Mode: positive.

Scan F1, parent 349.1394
202.078 -> 50
203.085 -> 11
231.102 -> 5 C14H15O3+ loss of C3H6N2O3
257.117 -> 5 C16H17O3+ loss of CH4N2O3
285.077 -> 5 C16H13O5+ loss of CH8N2O
285.110 -> 8
303.135 -> 8
331.092 -> 6
331.127 -> 15
349.140 -> 100 C17H21N2O6+ (precursor)
ID: Best ion formula, uncertain: C17H21N2O6+. Another ion of the same compound would help confirm this. Retention 163 s.

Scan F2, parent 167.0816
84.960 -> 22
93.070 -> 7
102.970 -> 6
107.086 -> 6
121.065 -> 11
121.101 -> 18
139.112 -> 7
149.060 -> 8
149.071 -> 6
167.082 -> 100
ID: Best ion formula, uncertain: C8H11N2O2+. Retention 168 s.

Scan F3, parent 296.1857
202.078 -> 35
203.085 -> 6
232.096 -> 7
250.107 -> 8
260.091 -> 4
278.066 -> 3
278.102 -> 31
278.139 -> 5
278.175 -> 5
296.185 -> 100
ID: Best ion formula, uncertain: C16H26NO4+. Retention 164 s.

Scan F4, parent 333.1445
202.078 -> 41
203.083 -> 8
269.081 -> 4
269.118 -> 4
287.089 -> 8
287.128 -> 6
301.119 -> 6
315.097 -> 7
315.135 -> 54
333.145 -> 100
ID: Best ion formula, uncertain: C17H21N2O5+. Retention 170 s.

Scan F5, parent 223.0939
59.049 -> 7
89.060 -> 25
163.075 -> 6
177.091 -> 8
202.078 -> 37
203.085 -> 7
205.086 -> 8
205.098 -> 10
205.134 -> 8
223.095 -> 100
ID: By mass alone: 89.060 C4H9O2+, 59.049 C3H7O+. Formula: undetermined. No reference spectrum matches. Retention 174 s.

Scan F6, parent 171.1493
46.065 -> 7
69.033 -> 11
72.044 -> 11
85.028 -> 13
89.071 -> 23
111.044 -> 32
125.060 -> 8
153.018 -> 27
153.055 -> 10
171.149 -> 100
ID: Composition C9H19N2O+; not identified further. A better scan would help confirm this. Retention 160 s.

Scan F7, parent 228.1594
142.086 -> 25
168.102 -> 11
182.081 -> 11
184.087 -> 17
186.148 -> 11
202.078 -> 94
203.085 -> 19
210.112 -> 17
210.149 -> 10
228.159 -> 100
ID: Best ion formula, uncertain: C12H22NO3+. Retention 155 s.

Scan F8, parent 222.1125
176.107 -> 4 C11H14NO+ loss of CH2O2
178.086 -> 4 C10H12NO2+ loss of C2H4O
178.122 -> 3 C11H16NO+ loss of CO2
194.081 -> 4 C10H12NO3+ loss of C2H4
202.078 -> 26
203.085 -> 6
204.066 -> 5
204.102 -> 23 C12H14NO2+ loss of H2O
204.138 -> 4
222.112 -> 100 C12H16NO3+ (precursor)
ID: Composition C12H16NO3+; not identified further. Retention 177 s.

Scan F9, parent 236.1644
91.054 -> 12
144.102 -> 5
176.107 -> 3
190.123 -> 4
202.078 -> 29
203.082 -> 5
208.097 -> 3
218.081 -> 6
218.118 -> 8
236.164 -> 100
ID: Best ion formula, uncertain: C14H22NO2+. The call may need more than this one scan. Retention 169 s.

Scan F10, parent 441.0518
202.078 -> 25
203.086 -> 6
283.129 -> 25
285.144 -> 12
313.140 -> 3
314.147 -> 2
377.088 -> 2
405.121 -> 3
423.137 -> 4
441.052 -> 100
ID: Formula: undetermined. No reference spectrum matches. Retention 157 s.

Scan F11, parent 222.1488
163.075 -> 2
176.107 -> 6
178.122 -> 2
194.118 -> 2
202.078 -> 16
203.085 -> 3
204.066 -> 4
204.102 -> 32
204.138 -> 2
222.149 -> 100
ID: Composition C13H20NO2+; not identified further. Another ion of the same compound would help confirm this. Retention 176 s.

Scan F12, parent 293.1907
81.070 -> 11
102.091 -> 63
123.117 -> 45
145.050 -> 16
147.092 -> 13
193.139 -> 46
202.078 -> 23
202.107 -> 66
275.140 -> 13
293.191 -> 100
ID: By mass alone: 123.117 C9H15+, 102.091 C5H12NO+, 81.070 C6H9+. Formula: undetermined. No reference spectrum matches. Retention 177 s.

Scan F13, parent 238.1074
164.107 -> 13 C10H14NO+ loss of C2H2O3
191.997 -> 7
192.065 -> 7 C10H10NO3+ loss of C2H6O
192.102 -> 41 C11H14NO2+ loss of CH2O2
202.078 -> 88
203.085 -> 20
220.060 -> 12
220.097 -> 85 C12H14NO3+ loss of H2O
220.133 -> 15
238.107 -> 100 C12H16NO4+ (precursor)
ID: Composition C12H16NO4+; not identified further. Retention 173 s.

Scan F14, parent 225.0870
161.071 -> 5 C9H9N2O+ loss of CH2O2 + H2O
163.032 -> 9
179.081 -> 7 C9H11N2O2+ loss of CH2O2
202.078 -> 18
203.085 -> 4
207.076 -> 39 C10H11N2O3+ loss of H2O
207.101 -> 3
207.113 -> 7
208.060 -> 14 C10H10NO4+ loss of NH3
225.087 -> 100 C10H13N2O4+ (precursor)
ID: Best ion formula, uncertain: C10H13N2O4+. The call may need more than this one scan. Retention 171 s.

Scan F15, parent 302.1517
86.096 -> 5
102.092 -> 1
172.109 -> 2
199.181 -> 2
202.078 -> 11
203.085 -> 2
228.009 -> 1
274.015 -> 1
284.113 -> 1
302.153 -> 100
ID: By mass alone: 102.092 C5H12NO+, 86.096 C5H12N+. Ranked ion formulas (unconfirmed): C14H25NO4P+ (43% of fragment height). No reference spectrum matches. Retention 162 s.

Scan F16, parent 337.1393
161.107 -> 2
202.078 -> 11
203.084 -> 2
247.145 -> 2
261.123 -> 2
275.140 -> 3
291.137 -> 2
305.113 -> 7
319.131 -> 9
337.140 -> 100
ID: Best ion formula, uncertain: C16H21N2O6+. A better scan would help confirm this. Retention 162 s.

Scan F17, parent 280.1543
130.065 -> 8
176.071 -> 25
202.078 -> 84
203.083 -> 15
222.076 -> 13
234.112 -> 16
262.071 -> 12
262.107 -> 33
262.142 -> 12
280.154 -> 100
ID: Best ion formula, uncertain: C15H22NO4+. Retention 158 s.

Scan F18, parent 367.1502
202.078 -> 69
203.084 -> 16
275.089 -> 10
303.084 -> 14
303.124 -> 11
321.098 -> 11
331.121 -> 8
349.101 -> 26
349.139 -> 34 C17H21N2O6+ loss of H2O
367.150 -> 100 C17H23N2O7+ (precursor)
ID: Best ion formula, uncertain: C17H23N2O7+. A better scan would help confirm this. Retention 165 s.

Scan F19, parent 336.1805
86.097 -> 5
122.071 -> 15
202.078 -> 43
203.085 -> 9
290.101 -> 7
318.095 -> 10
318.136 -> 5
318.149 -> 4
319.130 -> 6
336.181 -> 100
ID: Best ion formula, uncertain: C18H26NO5+. The call may need more than this one scan. Retention 157 s.

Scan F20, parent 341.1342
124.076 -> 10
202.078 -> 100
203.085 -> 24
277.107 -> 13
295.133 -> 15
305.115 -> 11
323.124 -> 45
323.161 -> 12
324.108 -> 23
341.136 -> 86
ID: Best ion formula, uncertain: C15H21N2O7+. Another ion of the same compound would help confirm this. Retention 156 s.

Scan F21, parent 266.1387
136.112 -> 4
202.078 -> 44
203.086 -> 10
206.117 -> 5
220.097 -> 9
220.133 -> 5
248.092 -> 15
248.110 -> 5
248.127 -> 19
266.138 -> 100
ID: Composition C14H20NO4+; not identified further. Retention 167 s.

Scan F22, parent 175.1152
57.070 -> 32 C4H9+ loss of C5H10OS
85.065 -> 66 C5H9O+ loss of C4H10S
91.054 -> 4
113.096 -> 98 C7H13O+ loss of C2H6S
119.086 -> 9
129.070 -> 6
131.085 -> 5
147.080 -> 14
147.117 -> 8
175.114 -> 100 C9H19OS+ (precursor)
ID: Best ion formula, uncertain: C9H19OS+. The call may need more than this one scan. Retention 170 s.
Chance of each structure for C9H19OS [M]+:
  0.08 CCCCC(=O)CC[S+](C)C (in silico)
  0.05 CC(C)CC(=O)CC[S+](C)C (in silico)
  0.87 something else

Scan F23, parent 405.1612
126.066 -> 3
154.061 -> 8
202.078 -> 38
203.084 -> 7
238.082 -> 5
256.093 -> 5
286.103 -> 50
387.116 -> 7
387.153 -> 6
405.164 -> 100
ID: By mass alone: 154.061 C6H8N3O2+, 126.066 C5H8N3O+. Formula: undetermined. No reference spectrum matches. Retention 164 s.

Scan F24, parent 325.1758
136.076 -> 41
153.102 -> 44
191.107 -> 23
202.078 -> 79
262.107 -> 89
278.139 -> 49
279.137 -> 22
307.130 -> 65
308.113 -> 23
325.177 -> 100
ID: Likely calcium adduct ion: CaC10H29N4O5+. Retention 173 s.

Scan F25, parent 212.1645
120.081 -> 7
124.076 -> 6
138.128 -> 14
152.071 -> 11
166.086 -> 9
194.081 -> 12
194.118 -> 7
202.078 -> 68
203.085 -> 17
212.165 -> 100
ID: Best ion formula, uncertain: C12H22NO2+. Retention 173 s.

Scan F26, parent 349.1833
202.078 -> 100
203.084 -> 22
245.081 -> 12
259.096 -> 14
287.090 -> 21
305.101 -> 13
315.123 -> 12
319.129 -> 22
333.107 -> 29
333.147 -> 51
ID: Formula: undetermined. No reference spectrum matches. Retention 176 s.

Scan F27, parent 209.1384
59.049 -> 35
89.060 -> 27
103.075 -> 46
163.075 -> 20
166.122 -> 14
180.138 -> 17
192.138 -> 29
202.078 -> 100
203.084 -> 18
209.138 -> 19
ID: Likely formula C9H20O5 ([M+H]+, ion C9H21O5+). Retention 158 s.

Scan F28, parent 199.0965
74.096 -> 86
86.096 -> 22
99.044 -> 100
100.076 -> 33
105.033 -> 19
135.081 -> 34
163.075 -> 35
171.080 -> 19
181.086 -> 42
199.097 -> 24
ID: Neutral losses: H2O to 181.086, 2 H2O to 163.075, CH2O2 + H2O to 135.081. By mass alone: 135.081 C9H11O+, 99.044 C5H7O2+. Formula: undetermined. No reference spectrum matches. Retention 174 s.

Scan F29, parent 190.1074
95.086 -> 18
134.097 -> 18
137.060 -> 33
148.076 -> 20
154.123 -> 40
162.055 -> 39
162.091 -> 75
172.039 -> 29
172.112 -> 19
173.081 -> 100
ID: Composition C8H16NO4+; not identified further. Retention 172 s.

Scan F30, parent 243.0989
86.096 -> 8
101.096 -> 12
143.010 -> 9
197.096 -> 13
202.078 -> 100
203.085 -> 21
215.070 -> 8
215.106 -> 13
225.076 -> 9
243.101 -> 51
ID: By mass alone: 101.096 C6H13O+, 86.096 C5H12N+. Formula: undetermined. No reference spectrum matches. Retention 177 s.

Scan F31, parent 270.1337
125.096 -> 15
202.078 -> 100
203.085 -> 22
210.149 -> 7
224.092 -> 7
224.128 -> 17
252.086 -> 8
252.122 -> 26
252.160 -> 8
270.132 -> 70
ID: Best ion formula, uncertain: C13H20NO5+. Another ion of the same compound would help confirm this. Retention 172 s.

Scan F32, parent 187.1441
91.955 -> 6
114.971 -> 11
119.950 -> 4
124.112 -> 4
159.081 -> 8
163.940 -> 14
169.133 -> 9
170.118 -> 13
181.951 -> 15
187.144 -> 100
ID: Best ion formula, uncertain: C9H19N2O2+. The call may need more than this one scan. Retention 161 s.

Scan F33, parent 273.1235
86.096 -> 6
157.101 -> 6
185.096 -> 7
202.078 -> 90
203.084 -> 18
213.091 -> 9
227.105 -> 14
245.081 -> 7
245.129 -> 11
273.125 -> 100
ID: Neutral losses: CO to 245.129. By mass alone: 157.101 C12H13+, 86.096 C5H12N+. Formula: undetermined. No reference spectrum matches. Retention 179 s.

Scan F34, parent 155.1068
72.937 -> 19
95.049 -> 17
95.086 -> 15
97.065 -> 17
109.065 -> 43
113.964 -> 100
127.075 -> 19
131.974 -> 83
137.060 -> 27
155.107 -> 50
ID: Likely formula C9H14O2 ([M+H]+, ion C9H15O2+). Retention 163 s.

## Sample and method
Listed for the study as a whole: Synechococcus, environmental samples
MS platform: Orbitrap Exploris 480
Method: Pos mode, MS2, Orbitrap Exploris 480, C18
Material: DOM extract with high algal extract (45 ug)
Study: DOM Interlab Ring Trial LCMS - Lab 26
